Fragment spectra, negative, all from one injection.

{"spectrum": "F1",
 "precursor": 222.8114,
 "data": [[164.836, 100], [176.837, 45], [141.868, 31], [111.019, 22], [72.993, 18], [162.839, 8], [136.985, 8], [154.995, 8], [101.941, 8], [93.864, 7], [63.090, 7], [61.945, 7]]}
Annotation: Reads as inorganic or metal-containing ion. The spectrum may be mixed. Observed at 0.9 min. Collision energy 35.

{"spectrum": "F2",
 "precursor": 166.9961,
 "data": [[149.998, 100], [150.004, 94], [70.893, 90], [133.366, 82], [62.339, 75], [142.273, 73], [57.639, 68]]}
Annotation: Ion formula C5H4NaO5-; adduct and structure open. This ion alone may not settle the call. Much of the strong signal is not assigned to this ion. Observed at 1.1 min. Collision energy 35.

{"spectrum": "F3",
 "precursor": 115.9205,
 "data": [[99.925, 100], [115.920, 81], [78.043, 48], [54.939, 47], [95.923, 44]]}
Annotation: Reads as inorganic or metal-containing ion. Observed at 1.3 min. Collision energy 35.

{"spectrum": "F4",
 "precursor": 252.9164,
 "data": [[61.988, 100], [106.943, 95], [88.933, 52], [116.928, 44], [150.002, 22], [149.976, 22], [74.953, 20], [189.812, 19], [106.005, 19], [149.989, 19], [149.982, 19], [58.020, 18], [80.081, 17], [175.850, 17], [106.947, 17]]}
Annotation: Reads as inorganic or metal-containing ion. Observed at 1.5 min. Collision energy 35.

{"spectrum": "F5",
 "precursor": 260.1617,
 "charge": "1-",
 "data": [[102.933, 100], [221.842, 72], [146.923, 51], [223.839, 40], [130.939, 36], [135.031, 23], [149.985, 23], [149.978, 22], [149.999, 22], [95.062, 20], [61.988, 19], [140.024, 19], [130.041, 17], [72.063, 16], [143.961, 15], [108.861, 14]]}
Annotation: Formula: undetermined. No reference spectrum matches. Observed at 1.7 min. Collision energy 35.

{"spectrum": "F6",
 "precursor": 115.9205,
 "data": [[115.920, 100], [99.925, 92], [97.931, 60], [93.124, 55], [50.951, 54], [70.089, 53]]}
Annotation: Reads as inorganic or metal-containing ion. Observed at 1.7 min. Collision energy 35.

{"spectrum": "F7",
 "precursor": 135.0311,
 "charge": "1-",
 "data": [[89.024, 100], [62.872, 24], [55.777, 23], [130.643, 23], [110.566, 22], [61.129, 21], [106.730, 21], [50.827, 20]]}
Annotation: Ion formula C5H3N4O-; adduct and structure open. This scan alone may not settle the call. Much of the strong signal is not assigned to this ion. The spectrum may be mixed. Observed at 1.9 min. Collision energy 35.

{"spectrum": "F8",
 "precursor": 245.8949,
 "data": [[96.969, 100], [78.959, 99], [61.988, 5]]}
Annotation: Reads as inorganic or metal-containing ion. The spectrum may be mixed. Observed at 2.1 min. Collision energy 35.

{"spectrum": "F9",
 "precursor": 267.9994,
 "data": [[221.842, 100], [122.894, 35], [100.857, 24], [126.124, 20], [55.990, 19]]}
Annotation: Ion formula C8H8NNaO6P-; adduct and structure open. This ion alone may not settle the call. Much of the strong signal is not assigned to this ion. Observed at 2.1 min. Collision energy 35.

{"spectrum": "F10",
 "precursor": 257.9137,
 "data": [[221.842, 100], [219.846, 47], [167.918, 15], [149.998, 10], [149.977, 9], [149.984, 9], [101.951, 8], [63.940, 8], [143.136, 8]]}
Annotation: Reads as inorganic or metal-containing ion. The spectrum may be mixed. Observed at 2.5 min. Collision energy 35.

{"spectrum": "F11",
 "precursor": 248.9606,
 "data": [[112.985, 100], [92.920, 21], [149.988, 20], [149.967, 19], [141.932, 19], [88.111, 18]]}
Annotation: Reads as inorganic or metal-containing ion. Observed at 2.7 min. Collision energy 35.

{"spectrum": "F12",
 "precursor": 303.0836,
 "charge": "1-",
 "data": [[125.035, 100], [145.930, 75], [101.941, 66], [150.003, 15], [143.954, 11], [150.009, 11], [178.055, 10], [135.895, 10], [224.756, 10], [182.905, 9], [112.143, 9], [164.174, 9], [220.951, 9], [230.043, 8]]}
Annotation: Ion formula probably C11H15N2O8-. The call may need more than this one scan. Much of the strong signal is not assigned to this ion. Observed at 4.5 min. Collision energy 35.

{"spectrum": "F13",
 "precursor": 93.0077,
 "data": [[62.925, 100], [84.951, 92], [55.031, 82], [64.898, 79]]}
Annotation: Reads as inorganic or metal-containing ion. Observed at 5.3 min. Collision energy 35.

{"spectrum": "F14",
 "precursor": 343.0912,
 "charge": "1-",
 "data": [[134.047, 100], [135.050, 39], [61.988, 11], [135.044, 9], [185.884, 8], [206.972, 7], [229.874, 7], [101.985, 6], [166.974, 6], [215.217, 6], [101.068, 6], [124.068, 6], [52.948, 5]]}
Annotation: Ion formula probably C12H16N5O5S-. The selected precursor is its M+1 isotope peak. Observed at 5.7 min. Collision energy 35.

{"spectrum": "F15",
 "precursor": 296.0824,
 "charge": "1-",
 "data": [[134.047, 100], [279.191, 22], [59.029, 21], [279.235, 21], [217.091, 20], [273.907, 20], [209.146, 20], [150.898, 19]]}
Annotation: Tentatively 5'-methylthioadenosine, CSCC1OC(n2cnc3c(N)ncnc32)C(O)C1O or a related isomer (C11H15N5O3S, [M-H]-). Much of the strong signal is not assigned to this ion. Observed at 5.7 min. Collision energy 35.

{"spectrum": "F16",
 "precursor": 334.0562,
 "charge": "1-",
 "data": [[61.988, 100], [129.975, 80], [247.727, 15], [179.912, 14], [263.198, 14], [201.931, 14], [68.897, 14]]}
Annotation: Reads as inorganic or metal-containing ion. Observed at 5.7 min. Collision energy 35.

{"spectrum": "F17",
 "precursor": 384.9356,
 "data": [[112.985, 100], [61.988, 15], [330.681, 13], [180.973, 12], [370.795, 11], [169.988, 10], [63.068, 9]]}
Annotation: Reads as inorganic or metal-containing ion. Observed at 5.8 min. Collision energy 35.

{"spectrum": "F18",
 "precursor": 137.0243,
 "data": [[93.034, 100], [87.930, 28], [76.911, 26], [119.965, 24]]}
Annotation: Ion formula probably C7H5O3-. Observed at 6.0 min. Collision energy 35.
Structure candidates for C7H6O3 [M-H]-, most likely first: Salicylic acid, O=C(O)c1ccccc1O 27%; other 73%
Fragment ions: 93.034: C6H5O-

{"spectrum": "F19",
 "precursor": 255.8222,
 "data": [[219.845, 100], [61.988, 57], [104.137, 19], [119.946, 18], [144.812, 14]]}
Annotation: Reads as inorganic or metal-containing ion. Observed at 6.4 min. Collision energy 35.

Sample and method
Source: Vibrio cholerae
MS platform: Thermo Fusion Orbitrap
This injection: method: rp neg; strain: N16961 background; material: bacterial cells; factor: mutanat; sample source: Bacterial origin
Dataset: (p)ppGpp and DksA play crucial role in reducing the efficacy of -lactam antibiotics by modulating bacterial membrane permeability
